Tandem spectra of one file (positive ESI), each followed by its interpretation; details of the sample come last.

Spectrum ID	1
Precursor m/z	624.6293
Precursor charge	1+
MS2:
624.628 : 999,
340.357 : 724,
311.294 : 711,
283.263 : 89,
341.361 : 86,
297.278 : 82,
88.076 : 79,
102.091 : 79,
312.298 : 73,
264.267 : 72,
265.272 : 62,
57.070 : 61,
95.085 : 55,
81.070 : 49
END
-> Main product ions: 340.357 C22H46NO+, 311.294 C20H39O2+, 297.278 C19H37O2+, 283.263 C18H35O2+. [M+H]+ of C40H81NO3; a weak lead is 2-[2-hydroxyethyl(octadecyl)amino]ethyl octadecanoate, CCCCCCCCCCCCCCCCCCN(CCO)CCOC(=O)CCCCCCCCCCCCCCCCC or something close to it. Class: Fatty Acyls. RT = 564 s.
Structure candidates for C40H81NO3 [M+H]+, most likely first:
- 2-[2-hydroxyethyl(octadecyl)amino]ethyl octadecanoate, CCCCCCCCCCCCCCCCCCN(CCO)CCOC(=O)CCCCCCCCCCCCCCCCC, p=67%
- none of these, p=33%

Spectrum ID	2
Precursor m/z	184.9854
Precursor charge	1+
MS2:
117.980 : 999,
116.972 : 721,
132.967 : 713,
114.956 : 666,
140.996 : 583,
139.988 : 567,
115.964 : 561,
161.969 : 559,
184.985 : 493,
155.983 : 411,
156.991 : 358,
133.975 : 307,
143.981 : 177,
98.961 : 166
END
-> Reads as inorganic or metal-containing ion. RT = 546 s

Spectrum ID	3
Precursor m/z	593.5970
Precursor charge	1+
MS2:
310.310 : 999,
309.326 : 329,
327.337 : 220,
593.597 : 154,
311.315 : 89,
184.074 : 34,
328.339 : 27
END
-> Main product ions: 327.337 C20H43N2O+, 310.310 C20H40NO+, 309.326 C20H41N2+. [M+H]+ of C38H76N2O2; probably CCCCCCCCCCCCCCCCCC(=O)NCCNC(=O)CCCCCCCCCCCCCCCCC or a near isomer. Class: Fatty Acyls. RT = 553 s.
Structure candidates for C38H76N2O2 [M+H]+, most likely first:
- CCCCCCCCCCCCCCCCCC(=O)NCCNC(=O)CCCCCCCCCCCCCCCCC, p=75%
- none of these, p=25%

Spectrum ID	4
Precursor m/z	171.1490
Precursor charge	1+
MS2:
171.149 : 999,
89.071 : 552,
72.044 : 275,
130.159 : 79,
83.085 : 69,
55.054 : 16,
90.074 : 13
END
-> Fragments: 89.071 C3H9N2O+, 83.085 C6H11+, 72.044 C3H6NO+. Tentatively 3-Cyclohexyl-1,1-dimethylurea, CN(C)C(=O)NC1CCCCC1 (C9H18N2O, [M+H]+). RT = 545 s.
Structure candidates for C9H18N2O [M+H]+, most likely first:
- 3-Cyclohexyl-1,1-dimethylurea, CN(C)C(=O)NC1CCCCC1, p=53%
- none of these, p=47%

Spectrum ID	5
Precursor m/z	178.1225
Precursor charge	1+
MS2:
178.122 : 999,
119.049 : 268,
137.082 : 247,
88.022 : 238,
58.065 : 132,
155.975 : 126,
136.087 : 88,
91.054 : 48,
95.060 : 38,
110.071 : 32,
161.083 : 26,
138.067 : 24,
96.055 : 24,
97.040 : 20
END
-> Peaks explained: 119.049 C8H7O+, 91.054 C7H7+, 58.065 C3H8N+. Likely formula C11H16NO ([M]+, ion C11H16NO+). RT = 565 s

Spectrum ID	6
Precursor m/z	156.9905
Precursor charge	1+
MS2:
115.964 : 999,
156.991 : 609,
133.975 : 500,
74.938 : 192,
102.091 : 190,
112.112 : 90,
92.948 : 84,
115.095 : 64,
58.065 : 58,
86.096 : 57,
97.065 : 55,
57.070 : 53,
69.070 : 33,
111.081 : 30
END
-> Reads as inorganic or metal-containing ion. This scan alone may not settle the call. RT = 557 s

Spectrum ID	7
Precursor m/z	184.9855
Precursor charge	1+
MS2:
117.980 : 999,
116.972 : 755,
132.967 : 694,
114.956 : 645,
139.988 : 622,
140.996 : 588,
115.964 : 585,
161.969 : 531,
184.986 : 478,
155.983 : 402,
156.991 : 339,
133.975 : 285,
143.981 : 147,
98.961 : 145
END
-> Reads as inorganic or metal-containing ion. RT = 570 s

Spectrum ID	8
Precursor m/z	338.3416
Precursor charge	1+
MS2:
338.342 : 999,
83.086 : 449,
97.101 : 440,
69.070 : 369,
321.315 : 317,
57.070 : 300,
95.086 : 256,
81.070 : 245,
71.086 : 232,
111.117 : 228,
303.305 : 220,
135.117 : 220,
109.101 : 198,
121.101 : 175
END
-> Main product ions: 321.315 C22H41O+, 97.101 C7H13+, 95.086 C7H11+, 83.086 C6H11+, 69.070 C5H9+, 57.070 C4H9+. Likely formula C22H43NO ([M+H]+, ion C22H44NO+). Class: Fatty Acyls. RT = 570 s

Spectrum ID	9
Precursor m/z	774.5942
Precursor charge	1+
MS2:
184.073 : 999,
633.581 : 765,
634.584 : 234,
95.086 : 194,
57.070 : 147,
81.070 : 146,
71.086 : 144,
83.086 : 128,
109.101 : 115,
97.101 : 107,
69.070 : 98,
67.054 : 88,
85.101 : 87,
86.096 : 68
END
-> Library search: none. Formula: undetermined. By mass alone: 95.086 C7H11+, 81.070 C6H9+, 57.070 C4H9+. RT = 576 s

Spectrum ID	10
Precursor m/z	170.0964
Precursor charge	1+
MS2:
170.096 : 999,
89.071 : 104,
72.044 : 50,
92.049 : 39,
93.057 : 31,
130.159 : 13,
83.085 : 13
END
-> Composition C12H12N+; not identified further. Possibly formed in the source. RT = 569 s

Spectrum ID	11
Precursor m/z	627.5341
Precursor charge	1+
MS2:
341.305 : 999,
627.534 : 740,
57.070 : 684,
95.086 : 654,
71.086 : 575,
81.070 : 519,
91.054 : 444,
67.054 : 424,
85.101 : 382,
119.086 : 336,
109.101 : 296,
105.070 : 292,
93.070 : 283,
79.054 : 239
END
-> Assigned ions: 341.305 C21H41O3+, 95.086 C7H11+, 57.070 C4H9+. Best ion formula, uncertain: C41H71O4+. RT = 571 s

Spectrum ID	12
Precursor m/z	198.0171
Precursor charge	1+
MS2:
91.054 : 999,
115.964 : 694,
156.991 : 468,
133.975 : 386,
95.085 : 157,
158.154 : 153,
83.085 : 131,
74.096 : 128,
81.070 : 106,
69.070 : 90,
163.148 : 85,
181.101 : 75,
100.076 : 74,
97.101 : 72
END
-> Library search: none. Formula: undetermined. RT = 549 s

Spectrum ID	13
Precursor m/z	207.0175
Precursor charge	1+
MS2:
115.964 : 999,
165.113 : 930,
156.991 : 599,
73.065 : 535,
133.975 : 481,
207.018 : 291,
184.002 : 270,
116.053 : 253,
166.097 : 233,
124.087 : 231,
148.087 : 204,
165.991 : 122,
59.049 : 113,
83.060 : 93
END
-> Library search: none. Formula: undetermined. By mass alone: 83.060 C4H7N2+, 59.049 C3H7O+. RT = 568 s

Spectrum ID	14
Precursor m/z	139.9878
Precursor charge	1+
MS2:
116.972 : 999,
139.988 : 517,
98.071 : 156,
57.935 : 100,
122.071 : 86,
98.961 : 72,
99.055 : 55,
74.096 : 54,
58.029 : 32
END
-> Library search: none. Formula: undetermined. RT = 560 s

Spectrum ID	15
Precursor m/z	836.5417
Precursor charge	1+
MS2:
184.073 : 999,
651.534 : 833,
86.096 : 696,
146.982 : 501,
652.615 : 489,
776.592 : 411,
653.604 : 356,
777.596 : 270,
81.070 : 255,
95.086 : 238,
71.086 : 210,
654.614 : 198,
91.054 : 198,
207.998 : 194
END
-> Main product ions: 184.073 C5H15NO4P+, 95.086 C7H11+, 86.096 C5H12N+, 81.070 C6H9+. Likely formula C46H78NO10P ([M+H]+, ion C46H79NO10P+). Class: Glycerophospholipids. RT = 568 s

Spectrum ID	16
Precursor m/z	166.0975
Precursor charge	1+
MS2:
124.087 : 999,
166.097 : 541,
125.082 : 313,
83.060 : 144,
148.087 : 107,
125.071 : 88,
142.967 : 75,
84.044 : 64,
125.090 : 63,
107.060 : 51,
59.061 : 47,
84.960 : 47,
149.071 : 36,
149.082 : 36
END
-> Main product ions: 148.087 C8H10N3+, 125.071 C6H9N2O+, 124.087 C6H10N3+, 83.060 C4H7N2+. Likely formula C8H11N3O ([M+H]+, ion C8H12N3O+). RT = 567 s.
Structure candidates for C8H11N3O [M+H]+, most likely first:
- N-(2,5-dimethylpyrimidin-4-yl)acetamide, CC(=O)Nc1nc(C)ncc1C (in silico), p=9%
- CC(=O)Nc1cnc(C)nc1C (in silico), p=4%
- CC(=O)Nc1nc(C)cnc1C (in silico), p=4%
- none of these, p=83%

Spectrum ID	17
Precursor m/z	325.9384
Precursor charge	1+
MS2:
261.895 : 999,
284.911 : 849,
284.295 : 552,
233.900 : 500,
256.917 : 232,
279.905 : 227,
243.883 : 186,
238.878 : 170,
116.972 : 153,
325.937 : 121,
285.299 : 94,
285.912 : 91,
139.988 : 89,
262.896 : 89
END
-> Reads as inorganic or metal-containing ion. RT = 554 s

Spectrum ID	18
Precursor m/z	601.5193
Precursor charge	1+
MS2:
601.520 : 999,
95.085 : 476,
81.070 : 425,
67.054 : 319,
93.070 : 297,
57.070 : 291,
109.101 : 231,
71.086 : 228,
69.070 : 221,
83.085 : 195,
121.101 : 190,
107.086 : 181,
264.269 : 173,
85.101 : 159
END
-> Fragment formulas: 109.101 C8H13+, 95.085 C7H11+, 93.070 C7H9+, 81.070 C6H9+, 67.054 C5H7+, 57.070 C4H9+. Likely formula C39H70O5 ([M+H-H2O]+, ion C39H69O4+). Class: Glycerolipids. RT = 549 s

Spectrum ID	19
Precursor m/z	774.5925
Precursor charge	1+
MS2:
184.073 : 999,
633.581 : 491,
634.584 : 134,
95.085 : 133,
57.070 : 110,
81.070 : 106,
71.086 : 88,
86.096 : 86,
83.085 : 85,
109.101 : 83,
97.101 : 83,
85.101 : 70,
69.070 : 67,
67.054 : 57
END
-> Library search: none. Formula: undetermined. By mass alone: 95.085 C7H11+, 81.070 C6H9+, 57.070 C4H9+. RT = 553 s

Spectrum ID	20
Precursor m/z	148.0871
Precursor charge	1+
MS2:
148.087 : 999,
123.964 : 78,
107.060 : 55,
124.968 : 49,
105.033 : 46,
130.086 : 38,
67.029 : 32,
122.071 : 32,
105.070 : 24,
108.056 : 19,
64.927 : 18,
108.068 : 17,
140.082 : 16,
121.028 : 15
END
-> Peaks explained: 107.060 C6H7N2+, 67.029 C3H3N2+. Best ion formula, uncertain: C8H10N3+. RT = 570 s

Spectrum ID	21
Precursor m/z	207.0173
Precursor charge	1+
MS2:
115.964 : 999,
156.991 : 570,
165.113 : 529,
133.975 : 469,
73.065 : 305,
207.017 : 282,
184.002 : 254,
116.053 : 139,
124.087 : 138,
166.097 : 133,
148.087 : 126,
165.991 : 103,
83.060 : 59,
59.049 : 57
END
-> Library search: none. Formula: undetermined. By mass alone: 83.060 C4H7N2+, 59.049 C3H7O+. RT = 557 s

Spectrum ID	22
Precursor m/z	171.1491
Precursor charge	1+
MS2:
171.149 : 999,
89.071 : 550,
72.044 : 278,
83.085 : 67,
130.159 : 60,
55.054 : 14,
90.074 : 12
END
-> Assigned ions: 89.071 C3H9N2O+, 72.044 C3H6NO+. Tentatively 3-Cyclohexyl-1,1-dimethylurea, CN(C)C(=O)NC1CCCCC1 (C9H18N2O, [M+H]+). RT = 577 s.
Structure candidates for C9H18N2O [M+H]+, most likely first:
- 3-Cyclohexyl-1,1-dimethylurea, CN(C)C(=O)NC1CCCCC1, p=53%
- none of these, p=47%

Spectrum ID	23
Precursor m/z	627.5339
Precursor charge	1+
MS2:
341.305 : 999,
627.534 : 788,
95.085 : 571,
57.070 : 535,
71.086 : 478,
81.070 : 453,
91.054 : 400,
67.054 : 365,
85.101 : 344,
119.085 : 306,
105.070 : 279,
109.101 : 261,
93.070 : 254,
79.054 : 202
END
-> Assigned ions: 341.305 C21H41O3+, 95.085 C7H11+, 91.054 C7H7+, 81.070 C6H9+, 71.086 C5H11+, 57.070 C4H9+. Best ion formula, uncertain: C41H71O4+. RT = 560 s

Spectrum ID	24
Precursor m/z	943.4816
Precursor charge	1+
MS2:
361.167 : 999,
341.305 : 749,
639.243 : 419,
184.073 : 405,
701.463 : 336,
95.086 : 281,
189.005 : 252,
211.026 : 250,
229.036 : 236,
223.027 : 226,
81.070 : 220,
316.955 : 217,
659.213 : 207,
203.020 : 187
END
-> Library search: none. Formula: undetermined. By mass alone: 95.086 C7H11+, 81.070 C6H9+. RT = 552 s

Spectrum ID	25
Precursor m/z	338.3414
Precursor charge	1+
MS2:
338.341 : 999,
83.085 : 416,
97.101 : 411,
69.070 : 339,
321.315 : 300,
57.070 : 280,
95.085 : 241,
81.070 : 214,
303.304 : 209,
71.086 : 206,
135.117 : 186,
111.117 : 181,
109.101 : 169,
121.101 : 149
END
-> Fragments: 321.315 C22H41O+, 97.101 C7H13+, 95.085 C7H11+, 83.085 C6H11+, 69.070 C5H9+, 57.070 C4H9+. Likely formula C22H43NO ([M+H]+, ion C22H44NO+). Class: Fatty Acyls. RT = 559 s

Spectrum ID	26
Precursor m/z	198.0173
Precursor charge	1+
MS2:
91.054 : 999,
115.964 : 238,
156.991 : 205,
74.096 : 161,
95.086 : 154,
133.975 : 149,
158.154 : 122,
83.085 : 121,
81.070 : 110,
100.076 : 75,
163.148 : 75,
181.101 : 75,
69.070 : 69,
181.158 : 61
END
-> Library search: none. Formula: undetermined. RT = 573 s

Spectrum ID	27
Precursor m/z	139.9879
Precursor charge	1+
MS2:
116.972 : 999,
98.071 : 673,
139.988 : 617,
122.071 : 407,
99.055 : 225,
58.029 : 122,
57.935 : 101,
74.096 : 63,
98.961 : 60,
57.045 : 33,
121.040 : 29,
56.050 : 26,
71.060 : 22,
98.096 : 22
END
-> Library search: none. Formula: undetermined. RT = 571 s

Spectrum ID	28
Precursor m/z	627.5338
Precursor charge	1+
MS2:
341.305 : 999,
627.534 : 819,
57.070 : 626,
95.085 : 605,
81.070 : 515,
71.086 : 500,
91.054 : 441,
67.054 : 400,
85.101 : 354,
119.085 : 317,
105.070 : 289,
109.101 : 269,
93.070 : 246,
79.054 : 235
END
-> Best ion formula, uncertain: C41H71O4+. RT = 550 s

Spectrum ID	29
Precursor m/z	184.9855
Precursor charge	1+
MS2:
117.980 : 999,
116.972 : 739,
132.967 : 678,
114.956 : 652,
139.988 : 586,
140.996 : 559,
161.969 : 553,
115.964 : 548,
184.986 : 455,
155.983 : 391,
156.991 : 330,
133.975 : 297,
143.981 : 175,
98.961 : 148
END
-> Reads as inorganic or metal-containing ion. RT = 559 s

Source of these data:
Acquired on: Q Exactive
Sample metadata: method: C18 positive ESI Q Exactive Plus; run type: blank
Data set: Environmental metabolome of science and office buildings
